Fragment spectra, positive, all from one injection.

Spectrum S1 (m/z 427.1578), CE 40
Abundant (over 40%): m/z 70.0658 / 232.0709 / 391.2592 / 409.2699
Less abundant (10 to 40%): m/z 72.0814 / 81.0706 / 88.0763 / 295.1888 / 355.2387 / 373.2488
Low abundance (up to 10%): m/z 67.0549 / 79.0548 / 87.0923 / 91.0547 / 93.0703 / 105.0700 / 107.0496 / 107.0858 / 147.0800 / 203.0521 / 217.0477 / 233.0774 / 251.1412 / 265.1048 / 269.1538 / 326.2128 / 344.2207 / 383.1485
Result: Fragments with one fitting formula: 107.0858 C8H11+, 107.0496 C7H7O+, 105.0700 C8H9+, 93.0703 C7H9+, 91.0547 C7H7+, 88.0763 C4H10NO+, 87.0923 C4H11N2+, 81.0706 C6H9+, 79.0548 C6H7+, 72.0814 C4H10N+, 70.0658 C4H8N+, 67.0549 C5H7+. No confident formula. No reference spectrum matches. The spectrum may be mixed. Elutes at 5.6 min.

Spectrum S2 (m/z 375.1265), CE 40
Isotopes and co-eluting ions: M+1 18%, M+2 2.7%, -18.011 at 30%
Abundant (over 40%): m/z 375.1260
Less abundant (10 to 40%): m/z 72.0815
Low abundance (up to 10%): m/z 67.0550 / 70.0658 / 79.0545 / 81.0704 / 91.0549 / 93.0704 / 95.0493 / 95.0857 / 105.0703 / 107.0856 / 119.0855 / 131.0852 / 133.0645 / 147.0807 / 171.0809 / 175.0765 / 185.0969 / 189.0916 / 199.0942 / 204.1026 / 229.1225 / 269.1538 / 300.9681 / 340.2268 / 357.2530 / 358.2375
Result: Mass differences fit C6H8O6 to 199.0942. Fragments with one fitting formula: 131.0852 C10H11+, 119.0855 C9H11+, 107.0856 C8H11+, 105.0703 C8H9+, 95.0857 C7H11+, 95.0493 C6H7O+, 93.0704 C7H9+, 91.0549 C7H7+, 81.0704 C6H9+, 79.0545 C6H7+, 72.0815 C4H10N+, 70.0658 C4H8N+, 67.0550 C5H7+. No confident formula. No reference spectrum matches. Elutes at 5.6 min.

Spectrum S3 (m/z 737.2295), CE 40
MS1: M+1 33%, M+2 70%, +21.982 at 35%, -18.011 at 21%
Abundant (over 40%): m/z 175.0391 [C10H7O3+] / 207.0654 [C11H11O4+]
Less abundant (10 to 40%): m/z 91.0548 [C7H7+] / 119.0493 [C8H7O+] / 147.0441 [C9H7O2+] / 214.2739 / 737.2322 [C34H41O18+ precursor]
Low abundance (up to 10%): m/z 70.0658 / 81.0340 / 85.0289 / 88.0759 / 105.0340 / 109.0286 / 148.0483 / 157.0392 / 167.8157 / 176.0425 / 179.0708 / 207.0423 / 208.0691 / 220.8224 / 300.9521 / 351.1080 [C17H19O8+] / 369.1172 / 686.3154
Result: Likely 3',6-Disinapoylsucrose, COc1cc(C=CC(=O)OCC2OC(OC3(CO)OC(CO)C(O)C3OC(=O)C=Cc3cc(OC)c(O)c(OC)c3)C(O)C(O)C2O)cc(OC)c1O or a close isomer (C34H42O19, [M+H-H2O]+). Class: Cinnamic acids and derivatives. Confidence 0.79. Elutes at 5.6 min.

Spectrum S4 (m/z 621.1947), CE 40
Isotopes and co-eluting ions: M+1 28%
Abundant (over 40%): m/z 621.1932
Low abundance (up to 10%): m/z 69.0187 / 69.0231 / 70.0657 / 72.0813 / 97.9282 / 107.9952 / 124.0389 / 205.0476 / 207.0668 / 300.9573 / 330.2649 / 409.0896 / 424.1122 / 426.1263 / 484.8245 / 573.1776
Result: Fragments with one fitting formula: 72.0813 C4H10N+, 70.0657 C4H8N+. No confident formula. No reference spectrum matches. Elutes at 5.6 min.

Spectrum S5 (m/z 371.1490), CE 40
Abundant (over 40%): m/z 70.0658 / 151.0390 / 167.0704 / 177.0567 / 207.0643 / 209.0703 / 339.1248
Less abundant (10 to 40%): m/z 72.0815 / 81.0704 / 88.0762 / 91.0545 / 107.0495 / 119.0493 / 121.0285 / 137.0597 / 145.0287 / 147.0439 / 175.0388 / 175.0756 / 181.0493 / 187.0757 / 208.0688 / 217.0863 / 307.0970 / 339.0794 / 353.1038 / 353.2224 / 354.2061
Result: Mass differences fit CH4O to 339.1248. Fragments with one fitting formula: 107.0495 C7H7O+, 91.0545 C7H7+, 88.0762 C4H10NO+, 81.0704 C6H9+, 72.0815 C4H10N+, 70.0658 C4H8N+. No confident formula. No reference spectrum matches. The spectrum may be mixed. Elutes at 5.6 min.

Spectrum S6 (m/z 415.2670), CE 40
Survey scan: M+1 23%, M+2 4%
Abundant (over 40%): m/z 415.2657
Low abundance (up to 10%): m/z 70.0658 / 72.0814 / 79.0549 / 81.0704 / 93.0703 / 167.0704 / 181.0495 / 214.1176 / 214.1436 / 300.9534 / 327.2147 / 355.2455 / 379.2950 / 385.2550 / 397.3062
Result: Mass differences fit C2H4O2 to 355.2455. Fragments with one fitting formula: 93.0703 C7H9+, 81.0704 C6H9+, 79.0549 C6H7+, 72.0814 C4H10N+, 70.0658 C4H8N+. No confident formula. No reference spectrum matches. Elutes at 5.6 min.

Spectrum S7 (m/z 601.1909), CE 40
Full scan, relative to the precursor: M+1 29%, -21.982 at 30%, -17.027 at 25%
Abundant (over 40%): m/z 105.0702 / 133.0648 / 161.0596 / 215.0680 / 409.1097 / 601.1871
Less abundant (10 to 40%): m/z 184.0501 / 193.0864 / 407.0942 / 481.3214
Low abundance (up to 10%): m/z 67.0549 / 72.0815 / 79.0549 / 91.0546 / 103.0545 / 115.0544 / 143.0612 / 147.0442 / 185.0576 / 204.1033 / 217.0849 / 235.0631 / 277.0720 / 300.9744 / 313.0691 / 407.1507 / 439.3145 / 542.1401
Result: Fragments with one fitting formula: 115.0544 C9H7+, 105.0702 C8H9+, 103.0545 C8H7+, 91.0546 C7H7+, 79.0549 C6H7+, 72.0815 C4H10N+. No confident formula. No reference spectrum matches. Elutes at 5.6 min.

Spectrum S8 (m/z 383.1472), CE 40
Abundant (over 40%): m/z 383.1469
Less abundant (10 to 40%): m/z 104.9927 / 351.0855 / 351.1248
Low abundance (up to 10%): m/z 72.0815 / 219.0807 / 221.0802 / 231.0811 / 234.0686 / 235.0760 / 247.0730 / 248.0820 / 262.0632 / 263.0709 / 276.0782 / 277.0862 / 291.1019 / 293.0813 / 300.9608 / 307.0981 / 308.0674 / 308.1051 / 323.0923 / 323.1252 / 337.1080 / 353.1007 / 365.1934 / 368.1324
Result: Fragments with one fitting formula: 72.0815 C4H10N+. No confident formula. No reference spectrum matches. The spectrum may be mixed. Elutes at 5.6 min.

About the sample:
Source: Triticum aestivum
Acquired on: Thermo Q Exactive HF-X Orbitrap
Sample: method: positive polarity, C18; extract: 80% methanol; strain: Zhoumai 22; material: grain; chromatography: Reversed phase; Thermo Hypersil GOLD C18 (100 x 2.1mm, 1.9um); cultivar: ZM22
Data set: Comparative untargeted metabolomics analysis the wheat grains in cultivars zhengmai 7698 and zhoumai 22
